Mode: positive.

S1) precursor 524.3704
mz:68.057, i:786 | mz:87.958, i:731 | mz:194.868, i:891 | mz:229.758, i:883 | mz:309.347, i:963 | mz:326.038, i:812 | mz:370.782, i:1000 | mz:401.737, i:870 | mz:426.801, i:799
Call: Tentative composition C26H55NO7P+. Some main peaks are unassigned, so the spectrum may be mixed. Observed at 14.1 min. CE 30.

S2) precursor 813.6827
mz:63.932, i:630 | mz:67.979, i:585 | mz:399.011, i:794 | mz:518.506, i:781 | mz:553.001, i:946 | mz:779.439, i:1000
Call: Ion formula C47H94N2O6P+; adduct and structure open. This scan alone may not settle the call. Some main peaks are unassigned, so the spectrum may be mixed. Observed at 14.1 min. CE 30.

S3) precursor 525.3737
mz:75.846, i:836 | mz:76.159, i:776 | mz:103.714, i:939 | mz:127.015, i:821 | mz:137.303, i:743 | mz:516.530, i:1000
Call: Tentative composition C26H55NO7P+. The selected precursor is its M+1 isotope peak. Observed at 14.1 min. CE 30.

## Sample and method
Source: Mus musculus
Acquired on: Thermo Q Exactive Orbitrap
Time: day 21 after surgery
Method: positive mode
Treatment: sham surgery
Strain: C57BL/6
Material: kidney
Dataset: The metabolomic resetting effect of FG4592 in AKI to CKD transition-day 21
